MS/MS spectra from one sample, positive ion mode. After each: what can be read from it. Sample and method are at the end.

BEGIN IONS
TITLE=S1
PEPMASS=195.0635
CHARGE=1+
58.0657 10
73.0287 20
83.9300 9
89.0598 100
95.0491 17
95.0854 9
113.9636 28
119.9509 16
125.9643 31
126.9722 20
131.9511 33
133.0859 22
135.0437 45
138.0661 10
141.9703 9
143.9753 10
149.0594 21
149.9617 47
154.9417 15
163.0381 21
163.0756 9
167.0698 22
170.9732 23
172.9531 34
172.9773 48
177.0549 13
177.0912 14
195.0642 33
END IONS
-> Ion C10H11O4+, likely [M+H]+ of C10H10O4; structure open. Elutes at 1.1 min.

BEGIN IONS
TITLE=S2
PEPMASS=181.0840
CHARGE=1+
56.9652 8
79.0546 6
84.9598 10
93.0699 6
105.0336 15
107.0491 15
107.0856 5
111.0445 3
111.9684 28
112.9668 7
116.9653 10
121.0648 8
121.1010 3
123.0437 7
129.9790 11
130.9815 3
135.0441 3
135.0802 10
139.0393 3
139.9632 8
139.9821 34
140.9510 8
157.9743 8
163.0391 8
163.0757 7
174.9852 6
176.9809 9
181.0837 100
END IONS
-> Ion formula probably C8H14NaO3+. This spectrum alone may not be enough to confirm it. Elutes at 1.0 min.

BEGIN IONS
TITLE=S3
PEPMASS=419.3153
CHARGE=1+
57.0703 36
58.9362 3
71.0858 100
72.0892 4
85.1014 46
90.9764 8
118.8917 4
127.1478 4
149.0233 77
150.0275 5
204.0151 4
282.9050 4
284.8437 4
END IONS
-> Ion C26H43O4+, likely [M+H]+ of C26H42O4; structure open. Class: Benzene and substituted derivatives. Elutes at 1.1 min.
Peak assignments: 57.0703: C4H9+; 71.0858: C5H11+; 85.1014: C6H13+; 127.1478: C9H19+; 149.0233: C8H5O3+
Ranked candidates for C26H42O4 [M+H]+: Diisononyl phthalate, CC(C)CCCCCCOC(=O)c1ccccc1C(=O)OCCCCCCC(C)C 0.30; Bis(3,5,5-trimethylhexyl) phthalate, CC(CCOC(=O)c1ccccc1C(=O)OCCC(C)CC(C)(C)C)CC(C)(C)C 0.05; bis(2,4-dimethylheptyl) benzene-1,2-dicarboxylate, CCCC(C)CC(C)COC(=O)c1ccccc1C(=O)OCC(C)CC(C)CCC 0.03; not listed 0.62

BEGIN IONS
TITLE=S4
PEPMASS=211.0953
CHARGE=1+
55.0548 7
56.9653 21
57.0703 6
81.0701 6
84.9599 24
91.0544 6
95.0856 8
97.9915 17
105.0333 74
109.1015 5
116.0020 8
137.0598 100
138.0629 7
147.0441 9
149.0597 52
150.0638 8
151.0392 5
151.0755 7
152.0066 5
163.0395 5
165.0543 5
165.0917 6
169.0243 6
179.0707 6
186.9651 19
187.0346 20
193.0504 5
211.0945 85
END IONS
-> Small ions: 109.1015 C8H13+, 95.0856 C7H11+, 91.0544 C7H7+, 81.0701 C6H9+, 57.0703 C4H9+, 55.0548 C4H7+. Tentative formulas, best first: C11H15O4+ (score 0.27, explains 59%). Elutes at 1.1 min.

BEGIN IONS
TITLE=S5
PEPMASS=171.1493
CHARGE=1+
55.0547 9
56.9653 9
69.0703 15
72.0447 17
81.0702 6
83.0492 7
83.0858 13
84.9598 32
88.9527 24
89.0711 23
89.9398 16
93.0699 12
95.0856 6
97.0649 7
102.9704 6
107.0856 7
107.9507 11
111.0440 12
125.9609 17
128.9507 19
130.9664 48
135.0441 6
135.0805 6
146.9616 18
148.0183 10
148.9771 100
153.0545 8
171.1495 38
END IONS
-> Ion formula probably C9H19N2O+. Some main peaks are unassigned, so the spectrum may be mixed. Elutes at 1.0 min.

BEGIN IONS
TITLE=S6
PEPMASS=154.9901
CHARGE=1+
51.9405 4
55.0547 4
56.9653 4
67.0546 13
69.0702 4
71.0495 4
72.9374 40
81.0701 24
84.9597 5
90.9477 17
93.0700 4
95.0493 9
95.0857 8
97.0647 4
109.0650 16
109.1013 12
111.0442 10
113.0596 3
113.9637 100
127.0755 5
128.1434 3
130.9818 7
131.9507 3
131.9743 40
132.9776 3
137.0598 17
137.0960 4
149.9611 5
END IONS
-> Reads as iron adduct ion (FeC4H7N2O+). Elutes at 1.2 min.

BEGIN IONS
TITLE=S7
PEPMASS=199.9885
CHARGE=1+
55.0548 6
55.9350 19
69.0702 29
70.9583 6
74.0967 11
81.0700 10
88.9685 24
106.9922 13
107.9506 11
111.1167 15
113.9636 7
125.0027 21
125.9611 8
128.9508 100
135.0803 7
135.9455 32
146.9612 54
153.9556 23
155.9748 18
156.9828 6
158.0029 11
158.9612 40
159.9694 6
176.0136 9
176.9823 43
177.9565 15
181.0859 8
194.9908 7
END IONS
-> Likely inorganic or metal-containing ion. Elutes at 1.1 min.

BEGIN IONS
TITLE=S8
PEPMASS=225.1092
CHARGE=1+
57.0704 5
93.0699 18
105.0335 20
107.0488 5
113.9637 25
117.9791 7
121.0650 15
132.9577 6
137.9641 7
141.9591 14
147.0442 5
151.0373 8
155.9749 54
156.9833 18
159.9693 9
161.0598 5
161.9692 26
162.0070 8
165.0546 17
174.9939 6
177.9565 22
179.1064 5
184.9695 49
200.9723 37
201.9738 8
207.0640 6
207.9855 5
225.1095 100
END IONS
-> Ion formula probably C10H18NaO4+. This spectrum alone may not be enough to confirm it. Elutes at 1.1 min.

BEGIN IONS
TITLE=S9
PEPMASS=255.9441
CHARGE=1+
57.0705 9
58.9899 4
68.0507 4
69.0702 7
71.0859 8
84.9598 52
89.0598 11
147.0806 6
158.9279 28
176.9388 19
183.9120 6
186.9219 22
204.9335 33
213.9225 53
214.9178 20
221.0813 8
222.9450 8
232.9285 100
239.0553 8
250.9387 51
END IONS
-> Likely inorganic or metal-containing ion. Elutes at 1.1 min.

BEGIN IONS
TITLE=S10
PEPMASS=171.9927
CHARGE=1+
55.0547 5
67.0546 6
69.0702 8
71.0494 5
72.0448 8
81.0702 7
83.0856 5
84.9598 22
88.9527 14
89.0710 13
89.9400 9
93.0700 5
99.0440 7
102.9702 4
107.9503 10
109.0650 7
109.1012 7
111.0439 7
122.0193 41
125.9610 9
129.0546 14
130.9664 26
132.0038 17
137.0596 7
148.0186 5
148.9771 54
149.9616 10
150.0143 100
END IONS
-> Likely inorganic or metal-containing ion. A better scan would help confirm this. Elutes at 1.2 min.

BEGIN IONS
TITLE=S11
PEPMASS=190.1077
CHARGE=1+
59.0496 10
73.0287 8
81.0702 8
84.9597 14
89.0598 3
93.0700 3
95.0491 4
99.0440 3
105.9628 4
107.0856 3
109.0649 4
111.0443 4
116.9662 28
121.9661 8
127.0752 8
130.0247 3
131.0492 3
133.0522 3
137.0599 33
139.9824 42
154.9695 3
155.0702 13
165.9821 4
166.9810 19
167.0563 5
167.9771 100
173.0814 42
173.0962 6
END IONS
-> Ion C8H16NO4+, likely [M+NH4]+ of C8H12O4; structure open. Some main peaks are unassigned, so the spectrum may be mixed. Elutes at 1.3 min.

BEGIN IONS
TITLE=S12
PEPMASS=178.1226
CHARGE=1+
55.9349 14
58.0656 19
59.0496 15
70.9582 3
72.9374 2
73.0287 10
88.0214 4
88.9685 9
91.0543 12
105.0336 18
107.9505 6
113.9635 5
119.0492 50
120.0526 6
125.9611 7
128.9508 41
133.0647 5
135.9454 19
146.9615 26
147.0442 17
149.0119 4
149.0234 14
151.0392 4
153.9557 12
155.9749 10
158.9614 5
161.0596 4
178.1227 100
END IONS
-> Tentatively trimethyl(phenacyl)azanium, C[N+](C)(C)CC(=O)c1ccccc1 (C11H16NO, [M]+). Elutes at 1.2 min.

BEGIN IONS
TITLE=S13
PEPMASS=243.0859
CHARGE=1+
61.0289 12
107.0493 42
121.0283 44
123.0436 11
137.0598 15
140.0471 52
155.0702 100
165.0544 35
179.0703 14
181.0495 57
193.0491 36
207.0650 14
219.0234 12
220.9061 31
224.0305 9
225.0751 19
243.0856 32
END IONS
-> Ion C11H15O6+, likely [M+H]+ of C11H14O6; structure open. A better scan would help confirm this. Elutes at 1.3 min.
Peak assignments: 61.0289: C2H5O2+; 107.0493: C7H7O+; 121.0283: C7H5O2+; 123.0436: C7H7O2+; 137.0598: C8H9O2+; 140.0471: C7H8O3+•; 155.0702: C8H11O3+; 165.0544: C9H9O3+; 179.0703: C10H11O3+; 181.0495: C9H9O4+; 193.0491: C10H9O4+; 207.0650: C11H11O4+; 225.0751: C11H13O5+; 243.0856: C11H15O6+ precursor

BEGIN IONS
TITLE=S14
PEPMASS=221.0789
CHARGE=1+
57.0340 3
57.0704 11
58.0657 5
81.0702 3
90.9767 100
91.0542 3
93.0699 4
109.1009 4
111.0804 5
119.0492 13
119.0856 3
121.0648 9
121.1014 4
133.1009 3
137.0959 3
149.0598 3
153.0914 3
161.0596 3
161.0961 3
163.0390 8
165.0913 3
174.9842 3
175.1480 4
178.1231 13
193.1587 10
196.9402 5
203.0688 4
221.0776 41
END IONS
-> Ion formula probably C12H13O4+. A better scan would help confirm this. Some main peaks are unassigned, so the spectrum may be mixed. Elutes at 1.2 min.

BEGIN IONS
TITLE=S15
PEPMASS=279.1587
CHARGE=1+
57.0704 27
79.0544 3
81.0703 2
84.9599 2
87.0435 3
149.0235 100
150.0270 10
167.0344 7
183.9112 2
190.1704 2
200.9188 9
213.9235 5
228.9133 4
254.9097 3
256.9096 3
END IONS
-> Ion C16H23O4+, likely [M+H]+ of C16H22O4; structure open. Class: Benzene and substituted derivatives. Elutes at 1.1 min.
Peak assignments: 57.0704: C4H9+; 149.0235: C8H5O3+; 167.0344: C8H7O4+
Ranked candidates for C16H22O4 [M+H]+: Dibutyl phthalate, CCCCOC(=O)c1ccccc1C(=O)OCCCC 0.30; Diisobutyl phthalate, CC(C)COC(=O)c1ccccc1C(=O)OCC(C)C 0.06; not listed 0.64

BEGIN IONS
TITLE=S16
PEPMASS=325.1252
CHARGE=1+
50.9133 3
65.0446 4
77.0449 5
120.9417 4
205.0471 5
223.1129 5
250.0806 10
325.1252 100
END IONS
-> Ion C14H22NaO7+, likely [M+Na]+ of C14H22O7; structure open. Elutes at 1.2 min.

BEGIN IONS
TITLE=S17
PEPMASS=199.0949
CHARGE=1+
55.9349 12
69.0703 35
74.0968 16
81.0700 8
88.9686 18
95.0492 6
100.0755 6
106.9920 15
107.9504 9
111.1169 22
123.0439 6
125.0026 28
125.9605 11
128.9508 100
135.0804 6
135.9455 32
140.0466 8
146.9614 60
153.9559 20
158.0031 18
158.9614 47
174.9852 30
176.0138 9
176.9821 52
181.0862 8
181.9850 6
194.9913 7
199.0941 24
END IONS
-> Ion formula probably C10H15O4+. A better scan would help confirm this. Some main peaks are unassigned, so the spectrum may be mixed. Elutes at 1.1 min.

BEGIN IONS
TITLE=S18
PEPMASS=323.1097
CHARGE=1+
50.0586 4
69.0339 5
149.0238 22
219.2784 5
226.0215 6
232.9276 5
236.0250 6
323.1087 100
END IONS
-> Ion formula probably C14H20NaO7+. Another ion of the same compound would help confirm this. Elutes at 1.1 min.
Peak assignments: 69.0339: C4H5O+; 149.0238: C8H5O3+; 323.1087: C14H20NaO7+ precursor

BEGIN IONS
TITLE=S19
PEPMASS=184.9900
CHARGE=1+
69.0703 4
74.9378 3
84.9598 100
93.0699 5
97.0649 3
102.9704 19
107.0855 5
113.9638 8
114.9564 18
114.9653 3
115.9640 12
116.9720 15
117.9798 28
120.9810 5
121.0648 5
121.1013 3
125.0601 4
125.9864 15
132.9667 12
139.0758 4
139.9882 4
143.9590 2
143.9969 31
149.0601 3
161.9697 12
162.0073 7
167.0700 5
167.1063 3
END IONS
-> Likely inorganic or metal-containing ion. Elutes at 1.2 min.

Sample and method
Mass spectrometer: Q Exactive
Run type: medium control
Material: bedding
Project: ONR RatStudy
Repository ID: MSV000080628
